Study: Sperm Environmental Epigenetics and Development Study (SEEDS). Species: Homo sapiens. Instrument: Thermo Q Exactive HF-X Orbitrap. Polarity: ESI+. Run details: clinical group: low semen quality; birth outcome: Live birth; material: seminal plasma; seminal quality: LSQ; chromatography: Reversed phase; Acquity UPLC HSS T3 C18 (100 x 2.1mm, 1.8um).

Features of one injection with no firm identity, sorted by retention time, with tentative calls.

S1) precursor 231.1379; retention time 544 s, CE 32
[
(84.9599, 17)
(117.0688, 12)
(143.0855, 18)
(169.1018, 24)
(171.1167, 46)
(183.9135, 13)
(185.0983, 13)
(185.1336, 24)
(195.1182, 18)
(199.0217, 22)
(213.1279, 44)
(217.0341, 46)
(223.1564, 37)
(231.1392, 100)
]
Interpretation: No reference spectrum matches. No formula scored well. Neutral losses: H2O to 213.1279, CH2O2 to 185.1336, C2H4O2 to 171.1167. Fragments with one fitting formula: 171.1167 C13H15+, 169.1018 C13H13+, 143.0855 C11H11+.

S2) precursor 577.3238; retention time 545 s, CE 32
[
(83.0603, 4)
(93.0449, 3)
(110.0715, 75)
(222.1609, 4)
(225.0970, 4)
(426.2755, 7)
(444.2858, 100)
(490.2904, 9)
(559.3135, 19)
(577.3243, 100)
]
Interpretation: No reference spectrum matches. Formula candidates: C29H45N4O8+ (89% of fragment height). If right, neutral C29H44N4O8, [M+H]+. Assuming C29H45N4O8+: assigned ions: 559.3135 C29H43N4O7+, 490.2904 C26H40N3O6+, 444.2858 C25H38N3O4+, 426.2755 C25H36N3O3+, 110.0715 C5H8N3+, 83.0603 C4H7N2+. Neutral losses: H2O to 559.3135.

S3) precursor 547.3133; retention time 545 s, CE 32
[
(83.0605, 3) C4H7N2+
(93.0450, 3) C5H5N2+
(110.0714, 66) C5H8N3+
(195.0883, 2)
(213.0981, 4)
(222.1599, 3)
(426.2754, 7) C25H36N3O3+ (C3H7NO4 lost)
(444.2858, 74) C25H38N3O4+ (C3H5NO3 lost)
(529.3130, 5)
(547.3131, 100) C28H43N4O7+ (precursor)
]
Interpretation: The ion is C28H43N4O7+. A better scan would help confirm this. Estimated probability 0.96.

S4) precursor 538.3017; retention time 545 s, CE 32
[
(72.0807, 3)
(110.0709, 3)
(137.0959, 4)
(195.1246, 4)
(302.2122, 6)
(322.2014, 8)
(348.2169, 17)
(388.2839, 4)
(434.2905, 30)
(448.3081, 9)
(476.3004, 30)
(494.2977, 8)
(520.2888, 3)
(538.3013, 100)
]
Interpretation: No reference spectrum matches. No formula scored well. Fragments with one fitting formula: 137.0959 C9H13O+, 110.0709 C5H8N3+, 72.0807 C4H10N+.

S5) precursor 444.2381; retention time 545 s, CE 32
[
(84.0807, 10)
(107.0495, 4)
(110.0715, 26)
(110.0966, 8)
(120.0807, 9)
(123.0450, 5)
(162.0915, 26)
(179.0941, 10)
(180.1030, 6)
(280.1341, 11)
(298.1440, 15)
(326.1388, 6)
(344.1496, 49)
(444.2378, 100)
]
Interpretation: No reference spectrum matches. No formula scored well. Fragments with one fitting formula: 120.0807 C8H10N+, 110.0966 C7H12N+, 110.0715 C5H8N3+, 107.0495 C7H7O+, 84.0807 C5H10N+.

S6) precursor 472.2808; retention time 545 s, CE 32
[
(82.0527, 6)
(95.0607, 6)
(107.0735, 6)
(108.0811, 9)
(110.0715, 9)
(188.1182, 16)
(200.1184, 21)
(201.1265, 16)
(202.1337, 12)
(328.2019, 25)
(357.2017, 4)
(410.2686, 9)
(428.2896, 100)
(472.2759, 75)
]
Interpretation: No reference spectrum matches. No formula scored well. Fragments with one fitting formula: 110.0715 C5H8N3+, 108.0811 C7H10N+, 95.0607 C5H7N2+.

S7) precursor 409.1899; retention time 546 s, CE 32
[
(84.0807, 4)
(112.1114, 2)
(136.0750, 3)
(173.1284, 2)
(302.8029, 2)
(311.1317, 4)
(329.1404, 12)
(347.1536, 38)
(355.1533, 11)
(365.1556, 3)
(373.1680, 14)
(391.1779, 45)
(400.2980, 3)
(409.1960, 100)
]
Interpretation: Likely metal adduct ion. Estimated probability 0.63.

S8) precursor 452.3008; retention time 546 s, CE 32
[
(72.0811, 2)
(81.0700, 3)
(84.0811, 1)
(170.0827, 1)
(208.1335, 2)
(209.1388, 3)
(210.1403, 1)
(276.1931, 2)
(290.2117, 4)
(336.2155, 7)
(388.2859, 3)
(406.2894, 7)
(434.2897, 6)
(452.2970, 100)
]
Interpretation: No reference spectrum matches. No formula scored well. Neutral losses: H2O to 434.2897, CH2O2 + H2O to 388.2859. Fragments with one fitting formula: 84.0811 C5H10N+, 81.0700 C6H9+, 72.0811 C4H10N+.

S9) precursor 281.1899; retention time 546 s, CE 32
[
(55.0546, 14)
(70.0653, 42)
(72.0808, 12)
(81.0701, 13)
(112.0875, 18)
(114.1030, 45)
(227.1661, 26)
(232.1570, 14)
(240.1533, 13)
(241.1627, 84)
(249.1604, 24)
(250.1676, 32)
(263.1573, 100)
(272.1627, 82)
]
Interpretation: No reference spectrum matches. No formula scored well. Fragments with one fitting formula: 81.0701 C6H9+, 72.0808 C4H10N+, 70.0653 C4H8N+, 55.0546 C4H7+. The spectrum may be mixed.

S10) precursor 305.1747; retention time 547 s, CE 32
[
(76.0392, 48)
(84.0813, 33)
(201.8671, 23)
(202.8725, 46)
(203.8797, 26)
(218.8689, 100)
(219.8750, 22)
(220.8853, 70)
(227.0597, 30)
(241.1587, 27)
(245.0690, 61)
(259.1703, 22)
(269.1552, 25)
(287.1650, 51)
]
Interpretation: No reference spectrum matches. No formula scored well. Neutral losses: H2O to 287.1650, CH2O2 to 259.1703, CH2O2 + H2O to 241.1587. Fragments with one fitting formula: 84.0813 C5H10N+, 76.0392 C2H6NO2+.

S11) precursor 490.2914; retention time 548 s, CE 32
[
(72.0810, 1)
(83.0604, 3) C4H7N2+
(93.0446, 1)
(95.0605, 5) C5H7N2+
(110.0715, 43) C5H8N3+
(112.0871, 3) C5H10N3+
(156.0771, 12) C6H10N3O2+
(222.1602, 2)
(426.2762, 3) C25H36N3O3+ (CH2O2 + H2O lost)
(444.2861, 24) C25H38N3O4+ (CH2O2 lost)
(446.3039, 3)
(472.2794, 2)
(490.2917, 100) C26H40N3O6+ (precursor)
]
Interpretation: C26H40N3O6+; most likely C26H39N3O6 as [M+H]+. No structure assigned. Estimated probability 0.86.
Ranked candidates for C26H39N3O6 [M+H]+: O=C(CCCCCCC1C(=O)C=CC1C=CC(O)CCCCCO)NC(Cc1cnc[nH]1)C(=O)O (in silico) 9% | CCCCCC(O)C=CC1C(O)CC(=O)C1CC=CCCCC(=O)NC(Cc1cnc[nH]1)C(=O)O (in silico) 4% | other 87%

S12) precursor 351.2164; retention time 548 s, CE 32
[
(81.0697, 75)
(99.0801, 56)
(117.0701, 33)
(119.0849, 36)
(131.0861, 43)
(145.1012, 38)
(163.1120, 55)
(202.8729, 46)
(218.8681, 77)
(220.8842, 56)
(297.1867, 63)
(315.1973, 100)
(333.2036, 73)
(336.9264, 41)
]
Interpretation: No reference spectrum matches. No formula scored well. Fragments with one fitting formula: 163.1120 C11H15O+, 145.1012 C11H13+, 131.0861 C10H11+, 117.0701 C9H9+, 99.0801 C6H11O+, 81.0697 C6H9+.

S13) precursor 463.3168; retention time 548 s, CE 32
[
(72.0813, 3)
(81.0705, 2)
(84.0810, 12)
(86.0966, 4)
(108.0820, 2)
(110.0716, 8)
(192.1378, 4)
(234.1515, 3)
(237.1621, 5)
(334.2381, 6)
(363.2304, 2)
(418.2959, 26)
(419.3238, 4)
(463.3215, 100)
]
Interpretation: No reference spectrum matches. No formula scored well. Neutral losses: CH3NO to 418.2959. Fragments with one fitting formula: 110.0716 C5H8N3+, 86.0966 C5H12N+, 84.0810 C5H10N+, 81.0705 C6H9+, 72.0813 C4H10N+.

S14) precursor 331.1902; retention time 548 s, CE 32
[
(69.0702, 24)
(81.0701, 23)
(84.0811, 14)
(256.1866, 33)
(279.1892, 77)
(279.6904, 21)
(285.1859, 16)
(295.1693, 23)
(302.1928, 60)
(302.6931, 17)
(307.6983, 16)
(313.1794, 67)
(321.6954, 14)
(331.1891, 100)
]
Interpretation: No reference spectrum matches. No formula scored well. Neutral losses: H2O to 313.1794, 2 H2O to 295.1693, CH2O2 to 285.1859. Fragments with one fitting formula: 84.0811 C5H10N+, 81.0701 C6H9+, 69.0702 C5H9+.

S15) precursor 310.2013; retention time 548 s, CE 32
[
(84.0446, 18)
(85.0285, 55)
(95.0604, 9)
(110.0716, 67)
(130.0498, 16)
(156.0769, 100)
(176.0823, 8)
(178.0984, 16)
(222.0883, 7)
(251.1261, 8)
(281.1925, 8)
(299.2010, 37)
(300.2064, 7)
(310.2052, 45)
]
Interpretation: The ion is C17H28NO4+. A better scan would help confirm this.

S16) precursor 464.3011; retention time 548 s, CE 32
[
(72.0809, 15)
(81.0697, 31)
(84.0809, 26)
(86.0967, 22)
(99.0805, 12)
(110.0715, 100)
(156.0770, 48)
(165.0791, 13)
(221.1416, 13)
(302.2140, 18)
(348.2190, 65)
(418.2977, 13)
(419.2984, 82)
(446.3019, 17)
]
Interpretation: The ion is C26H42NO6+. A better scan would help confirm this. The spectrum may be mixed.

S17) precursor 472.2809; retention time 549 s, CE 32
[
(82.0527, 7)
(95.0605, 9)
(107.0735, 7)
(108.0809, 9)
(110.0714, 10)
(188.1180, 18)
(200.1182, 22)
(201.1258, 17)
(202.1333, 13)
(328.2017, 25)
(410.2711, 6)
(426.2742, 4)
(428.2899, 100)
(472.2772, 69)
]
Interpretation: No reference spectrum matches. Formula candidates: C26H38N3O5+ (85% of fragment height). If right, neutral C26H37N3O5, [M+H]+. Assuming C26H38N3O5+: fragment formulas: 428.2899 C25H38N3O3+, 328.2017 C19H26N3O2+, 202.1333 C12H16N3+, 200.1182 C12H14N3+, 188.1180 C11H14N3+, 110.0714 C5H8N3+, 108.0809 C7H10N+, 95.0605 C5H7N2+.

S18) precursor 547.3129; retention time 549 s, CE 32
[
(70.0652, 21) C4H8N+
(72.0804, 34) C4H10N+
(84.0442, 22) C4H6NO+
(84.0805, 48) C5H10N+
(86.0965, 27) C5H12N+
(110.0715, 100) C5H8N3+
(129.1023, 21) C6H13N2O+
(147.0779, 15)
(186.1228, 21)
(201.1250, 19)
(444.2842, 47) C22H40N2O7+•
(487.2233, 32)
(501.2102, 33)
(503.2273, 18)
]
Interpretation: The ion is C28H43N4O7+. A better scan would help confirm this. Estimated probability 0.97.

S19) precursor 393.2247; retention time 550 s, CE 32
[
(72.0804, 1)
(81.0698, 2) C6H9+
(110.0699, 2)
(145.0998, 1)
(213.1269, 2) C15H17O+ (C5H17NaO5 lost)
(279.1747, 2)
(297.1859, 5) C20H25O2+ (H9NaO4 lost)
(315.1964, 6) C20H27O3+ (H7NaO3 lost)
(333.2061, 2) C20H29O4+ (H5NaO2 lost)
(349.1700, 2)
(357.1795, 2)
(361.1333, 2)
(375.2141, 14) C20H32NaO5+ (H2O lost)
(393.2242, 100) C20H34NaO6+ (precursor)
]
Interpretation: Tentative composition C20H34NaO6+. Estimated probability 0.83.

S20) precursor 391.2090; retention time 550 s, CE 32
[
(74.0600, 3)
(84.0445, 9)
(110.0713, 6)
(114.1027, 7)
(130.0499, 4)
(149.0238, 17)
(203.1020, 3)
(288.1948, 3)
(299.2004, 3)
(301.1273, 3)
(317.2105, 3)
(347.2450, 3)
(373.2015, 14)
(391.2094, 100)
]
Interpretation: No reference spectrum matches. No formula scored well. Fragments with one fitting formula: 130.0499 C5H8NO3+, 114.1027 C5H12N3+, 110.0713 C5H8N3+, 84.0445 C4H6NO+, 74.0600 C3H8NO+.

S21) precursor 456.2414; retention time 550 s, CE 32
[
(72.0806, 48) C4H10N+
(81.0701, 35) C6H9+
(84.0808, 51) C5H10N+
(88.0394, 38) C3H6NO2+
(143.0853, 35) C11H11+
(148.0428, 100) C5H10NO2S+
(171.1175, 36) C13H15+
(244.0746, 35)
(299.1983, 34)
(317.2142, 65) C17H33O3S+ (C6H5NO3 lost)
(358.2412, 41) C19H36NO3S+ (C4H2O3 lost)
(376.2527, 71)
(438.2233, 87)
(447.3234, 33)
]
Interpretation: The ion is C23H38NO6S+. A better scan would help confirm this. Estimated probability 0.97.

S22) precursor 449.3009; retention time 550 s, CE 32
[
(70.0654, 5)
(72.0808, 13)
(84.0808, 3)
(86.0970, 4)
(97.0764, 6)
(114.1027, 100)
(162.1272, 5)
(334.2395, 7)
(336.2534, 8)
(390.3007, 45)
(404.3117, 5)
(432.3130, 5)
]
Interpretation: Tentative composition C25H41N2O5+. A better scan would help confirm this. The spectrum may be mixed.

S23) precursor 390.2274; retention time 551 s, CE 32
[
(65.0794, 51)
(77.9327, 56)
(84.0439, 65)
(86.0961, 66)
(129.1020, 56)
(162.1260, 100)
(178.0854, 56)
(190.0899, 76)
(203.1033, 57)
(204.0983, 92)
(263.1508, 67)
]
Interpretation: The ion is C22H32NO5+. A better scan would help confirm this. The spectrum may be mixed.

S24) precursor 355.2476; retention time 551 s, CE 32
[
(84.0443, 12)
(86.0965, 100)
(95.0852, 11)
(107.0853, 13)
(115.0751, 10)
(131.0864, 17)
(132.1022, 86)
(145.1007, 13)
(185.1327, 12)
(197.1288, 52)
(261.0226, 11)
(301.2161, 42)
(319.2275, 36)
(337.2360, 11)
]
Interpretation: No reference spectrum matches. No formula scored well. Neutral losses: 2 H2O to 319.2275, 3 H2O to 301.2161. Fragments with one fitting formula: 132.1022 C6H14NO2+, 115.0751 C6H11O2+, 107.0853 C8H11+, 95.0852 C7H11+, 86.0965 C5H12N+, 84.0443 C4H6NO+.

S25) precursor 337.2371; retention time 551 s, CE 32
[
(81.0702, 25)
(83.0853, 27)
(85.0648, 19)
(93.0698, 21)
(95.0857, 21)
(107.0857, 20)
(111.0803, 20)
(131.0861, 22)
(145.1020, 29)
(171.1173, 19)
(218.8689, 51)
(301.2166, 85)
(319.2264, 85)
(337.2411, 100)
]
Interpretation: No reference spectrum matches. No formula scored well. Neutral losses: H2O to 319.2264, 2 H2O to 301.2166. Fragments with one fitting formula: 131.0861 C10H11+, 111.0803 C7H11O+, 107.0857 C8H11+, 95.0857 C7H11+, 93.0698 C7H9+, 85.0648 C5H9O+, 83.0853 C6H11+, 81.0702 C6H9+.

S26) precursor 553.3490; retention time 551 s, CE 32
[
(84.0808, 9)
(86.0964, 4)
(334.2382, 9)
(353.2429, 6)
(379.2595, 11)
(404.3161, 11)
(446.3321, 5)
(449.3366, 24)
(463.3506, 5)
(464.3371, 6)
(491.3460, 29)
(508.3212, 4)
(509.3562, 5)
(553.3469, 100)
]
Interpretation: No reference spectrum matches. Formula candidates: C29H49N2O8+ (81% of fragment height). Assuming C29H49N2O8+: fragments: 464.3371 C27H46NO5+, 449.3366 C26H45N2O4+, 404.3161 C25H42NO3+, 379.2595 C21H35N2O4+, 353.2429 C19H33N2O4+, 334.2382 C20H32NO3+, 86.0964 C5H12N+, 84.0808 C5H10N+.

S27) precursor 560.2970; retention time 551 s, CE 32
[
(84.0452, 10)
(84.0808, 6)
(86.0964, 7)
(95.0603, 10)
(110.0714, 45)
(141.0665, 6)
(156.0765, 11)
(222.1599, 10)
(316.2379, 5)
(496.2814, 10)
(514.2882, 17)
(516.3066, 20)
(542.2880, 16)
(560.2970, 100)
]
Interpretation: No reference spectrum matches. No formula scored well. Neutral losses: H2O to 542.2880, CO2 to 516.3066, CH2O2 + H2O to 496.2814. Fragments with one fitting formula: 156.0765 C6H10N3O2+, 141.0665 C6H9N2O2+, 110.0714 C5H8N3+, 95.0603 C5H7N2+, 86.0964 C5H12N+, 84.0808 C5H10N+.

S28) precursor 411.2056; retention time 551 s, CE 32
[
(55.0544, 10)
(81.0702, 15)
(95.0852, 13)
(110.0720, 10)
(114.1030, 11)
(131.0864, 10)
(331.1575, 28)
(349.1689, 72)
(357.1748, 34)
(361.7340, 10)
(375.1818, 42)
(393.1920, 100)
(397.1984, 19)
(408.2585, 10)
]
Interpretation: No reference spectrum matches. No formula scored well. Neutral losses: 3 H2O to 357.1748. Fragments with one fitting formula: 114.1030 C5H12N3+, 95.0852 C7H11+, 81.0702 C6H9+, 55.0544 C4H7+.

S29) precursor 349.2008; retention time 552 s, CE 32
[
(81.0700, 26) C6H9+
(93.0699, 19) C7H9+
(107.0494, 37) C7H7O+
(131.0856, 24) C10H11+
(145.1011, 19) C11H13+
(185.0958, 20) C13H13O+ (C7H16O4 lost)
(199.1126, 19) C14H15O+ (C6H14O4 lost)
(267.1757, 19)
(271.1697, 19) C18H23O2+ (C2H6O3 lost)
(277.1584, 32) C20H21O+ (H8O4 lost)
(285.1850, 20) C19H25O2+ (CH2O2 + H2O lost)
(295.1690, 57) C20H23O2+ (3 H2O lost)
(313.1790, 100)
(331.1909, 71) C20H27O4+ (H2O lost)
]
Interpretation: C20H29O5+; most likely C20H28O5 as [M+H]+. No structure assigned. Estimated probability 0.76.
